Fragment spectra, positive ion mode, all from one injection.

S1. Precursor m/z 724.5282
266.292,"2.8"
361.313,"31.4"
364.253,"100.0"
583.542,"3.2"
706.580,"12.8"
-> The ion is C41H75NO7P+. Class: Glycerophospholipids. A better scan would help confirm this. Estimated probability 0.98. RT = 55.4 min

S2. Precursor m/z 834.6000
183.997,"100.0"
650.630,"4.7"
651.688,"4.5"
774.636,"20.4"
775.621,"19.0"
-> Tentative composition C48H85NO8P+. A better scan would help confirm this. Much of the strong signal is not assigned to this ion. RT = 56.8 min

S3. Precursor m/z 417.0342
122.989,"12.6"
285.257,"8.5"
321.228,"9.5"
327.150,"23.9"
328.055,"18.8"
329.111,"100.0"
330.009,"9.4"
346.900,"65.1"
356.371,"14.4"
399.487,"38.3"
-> Likely inorganic or metal-containing ion. A better scan would help confirm this. Estimated probability 0.78. RT = 55.3 min

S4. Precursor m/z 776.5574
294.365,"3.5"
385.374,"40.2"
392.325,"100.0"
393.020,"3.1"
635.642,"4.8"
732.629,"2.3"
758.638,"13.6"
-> The ion is C45H79NO7P+. A better scan would help confirm this. RT = 57.8 min

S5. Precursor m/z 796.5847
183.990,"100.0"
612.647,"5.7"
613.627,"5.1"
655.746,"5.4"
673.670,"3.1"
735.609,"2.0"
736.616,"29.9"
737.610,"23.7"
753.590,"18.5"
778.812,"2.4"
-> Tentative composition C45H83NO8P+. Much of the strong signal is not assigned to this ion. RT = 55.9 min

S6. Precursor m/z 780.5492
146.982,"36.3" = C2H5NaO4P+
184.074,"100.0"
353.305,"8.9" = C22H41O3+
575.504,"21.9"
597.485,"66.2"
639.534,"45.7"
721.477,"37.5" = C39H71NaO8P+ (C3H9N lost)
780.550,"24.4" = C42H80NNaO8P+ precursor
-> Tentative composition C42H80NNaO8P+. Class: Glycerophospholipids. Estimated probability 0.64. RT = 55.9 min

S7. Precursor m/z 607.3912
383.141,"5.7" = C22H24O4P+
439.204,"36.2" = C26H32O4P+
495.266,"100.0" = C30H40O4P+
551.330,"18.4" = C34H48O4P+ (C4H8 lost)
-> C38H56O4P+; most likely C38H55O4P as [M+H]+. No structure assigned. Class: Organic phosphoric acids and derivatives. Estimated probability 0.88. RT = 58.5 min.
Candidates for C38H55O4P [M+H]+, with the chance of each: CC(C)(C)c1ccc(OP(=O)(Oc2ccc(C(C)(C)C)cc2C(C)(C)C)Oc2ccc(C(C)(C)C)cc2C(C)(C)C)cc1 (in silico), p=16%; (2-tert-butylphenyl) bis(2,4-ditert-butylphenyl) phosphate, CC(C)(C)c1ccc(OP(=O)(Oc2ccccc2C(C)(C)C)Oc2ccc(C(C)(C)C)cc2C(C)(C)C)c(C(C)(C)C)c1, p=4%; none of these, p=80%

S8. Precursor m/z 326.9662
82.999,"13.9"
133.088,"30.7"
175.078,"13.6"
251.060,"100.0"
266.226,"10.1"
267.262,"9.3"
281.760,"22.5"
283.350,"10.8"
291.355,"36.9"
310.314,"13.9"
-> Likely inorganic or metal-containing ion. A better scan would help confirm this. Estimated probability 0.71. RT = 55.3 min

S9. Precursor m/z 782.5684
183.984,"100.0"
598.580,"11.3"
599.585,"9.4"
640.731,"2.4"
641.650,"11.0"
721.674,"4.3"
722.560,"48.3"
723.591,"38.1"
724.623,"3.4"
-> Tentative composition C44H81NO8P+. Much of the strong signal is not assigned to this ion. RT = 56.2 min

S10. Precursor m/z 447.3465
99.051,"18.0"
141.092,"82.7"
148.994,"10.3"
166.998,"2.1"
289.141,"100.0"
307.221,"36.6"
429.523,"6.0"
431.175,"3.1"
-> Tentative composition C28H47O4+. Much of the strong signal is not assigned to this ion. RT = 58.3 min

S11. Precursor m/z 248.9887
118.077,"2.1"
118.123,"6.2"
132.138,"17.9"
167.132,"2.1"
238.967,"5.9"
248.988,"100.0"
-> No confident formula. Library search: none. RT = 55.4 min

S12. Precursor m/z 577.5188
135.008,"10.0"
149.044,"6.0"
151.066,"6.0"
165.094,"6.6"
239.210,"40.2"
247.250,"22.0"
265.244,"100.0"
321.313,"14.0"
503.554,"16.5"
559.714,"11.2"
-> The ion is C37H69O4+. A better scan would help confirm this. Much of the strong signal is not assigned to this ion. RT = 56.5 min

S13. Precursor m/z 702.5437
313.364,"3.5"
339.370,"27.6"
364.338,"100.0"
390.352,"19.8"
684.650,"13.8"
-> The ion is C39H77NO7P+. A better scan would help confirm this. Much of the strong signal is not assigned to this ion. RT = 58.1 min

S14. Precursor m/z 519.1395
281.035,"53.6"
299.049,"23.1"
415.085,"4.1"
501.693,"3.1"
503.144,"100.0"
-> Likely siloxane background ion. A better scan would help confirm this. Estimated probability 0.93. RT = 55.3 min

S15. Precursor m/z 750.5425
266.297,"2.5"
361.333,"25.3" = C21H45O4+
364.284,"55.4" = C22H38NO3+
387.352,"30.7"
390.317,"100.0" = C28H40N+
609.591,"9.4"
732.640,"20.0"
-> Tentatively the lipid PE 38:4 (C43H78NO8P, [M+H-H2O]+). Estimated probability 0.63. RT = 55.9 min

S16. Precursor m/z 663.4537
439.204,"13.8" = C26H32O4P+
495.266,"100.0" = C30H40O4P+
496.268,"7.0"
551.329,"78.1" = C34H48O4P+
552.333,"6.5"
607.392,"22.7" = C38H56O4P+ (C4H8 lost)
608.396,"2.2"
663.455,"2.2" = C42H64O4P+ precursor
-> Tentatively Tris(2,4-di-tert-butylphenyl)phosphate, CC(C)(C)c1ccc(OP(=O)(Oc2ccc(C(C)(C)C)cc2C(C)(C)C)Oc2ccc(C(C)(C)C)cc2C(C)(C)C)c(C(C)(C)C)c1 (C42H63O4P, [M+H]+). Estimated probability 0.64. RT = 58.5 min.
Candidates for C42H63O4P [M+H]+, with the chance of each: Tris(2,4-di-tert-butylphenyl)phosphate, CC(C)(C)c1ccc(OP(=O)(Oc2ccc(C(C)(C)C)cc2C(C)(C)C)Oc2ccc(C(C)(C)C)cc2C(C)(C)C)c(C(C)(C)C)c1, p=64%; none of these, p=36%

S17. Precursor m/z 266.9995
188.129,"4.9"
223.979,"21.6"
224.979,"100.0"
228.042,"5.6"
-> Likely inorganic or metal-containing ion. Estimated probability 0.65. RT = 55.3 min

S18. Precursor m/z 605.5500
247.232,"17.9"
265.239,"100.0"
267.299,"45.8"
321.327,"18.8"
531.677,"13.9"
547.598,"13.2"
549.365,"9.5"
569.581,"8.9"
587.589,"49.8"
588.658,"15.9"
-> The ion is C39H73O4+. A better scan would help confirm this. Much of the strong signal is not assigned to this ion. RT = 55.7 min

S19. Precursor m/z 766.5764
184.001,"100.0" = C3H7NO6P+
480.420,"2.8"
526.418,"11.5"
625.589,"77.1" = C43H77O2+
668.587,"4.5"
-> Tentative composition C44H81NO7P+. A better scan would help confirm this. Estimated probability 0.70. RT = 56.2 min

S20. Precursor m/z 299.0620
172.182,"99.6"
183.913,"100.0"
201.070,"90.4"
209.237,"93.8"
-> Tentative composition C12H16N2O3PS+. RT = 55.3 min

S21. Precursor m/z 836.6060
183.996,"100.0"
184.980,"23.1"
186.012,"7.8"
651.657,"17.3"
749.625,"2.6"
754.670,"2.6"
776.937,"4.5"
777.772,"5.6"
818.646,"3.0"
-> Tentative composition C48H85NO8P+. The selected precursor is its M+2 isotope peak. RT = 56.1 min

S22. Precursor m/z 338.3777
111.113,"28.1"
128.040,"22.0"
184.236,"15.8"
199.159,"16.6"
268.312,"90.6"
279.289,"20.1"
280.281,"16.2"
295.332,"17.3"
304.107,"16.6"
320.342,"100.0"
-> Tentative composition C23H48N+. Much of the strong signal is not assigned to this ion. RT = 57.4 min

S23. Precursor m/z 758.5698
183.991,"100.0" = C7H5O4P+•
574.626,"8.7" = C40H80N+
575.632,"2.5"
633.650,"2.6"
634.614,"2.0"
697.625,"4.8"
698.542,"50.7"
699.539,"17.3"
-> Tentative composition C42H81NO8P+. A better scan would help confirm this. Estimated probability 0.82. RT = 56.9 min

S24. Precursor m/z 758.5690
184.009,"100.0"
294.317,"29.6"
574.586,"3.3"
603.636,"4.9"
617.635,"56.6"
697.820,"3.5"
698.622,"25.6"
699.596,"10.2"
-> The ion is C42H81NO8P+. A better scan would help confirm this. RT = 57.9 min

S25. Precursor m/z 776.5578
184.024,"2.6"
292.325,"2.2"
387.353,"41.6"
390.312,"100.0" = C21H45NO3P+
510.367,"2.1"
591.627,"4.6"
635.601,"9.0"
758.671,"11.7"
-> The ion is C45H79NO7P+. Class: Glycerophospholipids. A better scan would help confirm this. Estimated probability 0.98. RT = 56.3 min

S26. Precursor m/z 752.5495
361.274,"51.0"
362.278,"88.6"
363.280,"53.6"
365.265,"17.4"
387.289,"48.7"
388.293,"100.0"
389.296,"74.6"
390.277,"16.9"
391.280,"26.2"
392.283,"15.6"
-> The ion is C43H77NO7P+. The selected precursor is its M+2 isotope peak. Estimated probability 0.91. RT = 55.9 min

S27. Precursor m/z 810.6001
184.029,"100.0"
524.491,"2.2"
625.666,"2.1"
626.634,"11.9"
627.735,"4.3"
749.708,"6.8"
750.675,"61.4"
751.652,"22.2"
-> Tentative composition C46H85NO8P+. A better scan would help confirm this. RT = 57.6 min

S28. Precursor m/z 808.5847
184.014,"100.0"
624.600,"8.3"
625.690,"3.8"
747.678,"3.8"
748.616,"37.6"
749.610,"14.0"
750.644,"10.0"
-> Tentative composition C46H83NO8P+. A better scan would help confirm this. RT = 56.0 min

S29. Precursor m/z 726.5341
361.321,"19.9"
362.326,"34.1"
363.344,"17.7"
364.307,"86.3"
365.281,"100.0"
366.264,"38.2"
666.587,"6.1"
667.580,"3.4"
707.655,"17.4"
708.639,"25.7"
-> Tentative composition C41H75NO7P+. The selected precursor is its M+2 isotope peak. Estimated probability 0.72. RT = 55.6 min

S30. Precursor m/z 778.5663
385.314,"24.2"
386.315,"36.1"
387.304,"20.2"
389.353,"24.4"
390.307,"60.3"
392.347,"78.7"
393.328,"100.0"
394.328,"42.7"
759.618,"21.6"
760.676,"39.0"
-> Tentative composition C45H79NO7P+. The selected precursor is its M+2 isotope peak. RT = 58.0 min

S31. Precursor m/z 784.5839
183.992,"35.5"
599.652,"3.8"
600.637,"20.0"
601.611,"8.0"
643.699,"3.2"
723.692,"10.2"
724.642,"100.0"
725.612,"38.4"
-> Tentative composition C44H83NO8P+. A better scan would help confirm this. Much of the strong signal is not assigned to this ion. RT = 58.3 min

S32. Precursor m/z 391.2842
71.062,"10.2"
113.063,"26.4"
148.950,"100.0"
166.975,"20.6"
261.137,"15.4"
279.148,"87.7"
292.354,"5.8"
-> Tentative composition C24H39O4+. A better scan would help confirm this. Much of the strong signal is not assigned to this ion. RT = 56.4 min

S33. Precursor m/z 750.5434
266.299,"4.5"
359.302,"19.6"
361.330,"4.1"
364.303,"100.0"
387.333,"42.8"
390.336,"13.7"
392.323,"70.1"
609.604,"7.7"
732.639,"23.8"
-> The ion is C43H77NO7P+. A better scan would help confirm this. RT = 57.0 min

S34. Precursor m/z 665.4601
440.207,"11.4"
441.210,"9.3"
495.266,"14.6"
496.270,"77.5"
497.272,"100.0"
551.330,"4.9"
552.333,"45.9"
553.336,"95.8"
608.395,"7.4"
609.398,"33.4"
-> Tentative composition C42H64O4P+. The selected precursor is its M+2 isotope peak. RT = 58.5 min

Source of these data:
Source: Homo sapiens
Instrument: LTQ Orbitrap Velos
Time: 0 h
Material: primary lung fibroblasts
Method: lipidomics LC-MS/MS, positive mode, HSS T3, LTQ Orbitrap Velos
Treatment: icMERS-CoV infection
Study: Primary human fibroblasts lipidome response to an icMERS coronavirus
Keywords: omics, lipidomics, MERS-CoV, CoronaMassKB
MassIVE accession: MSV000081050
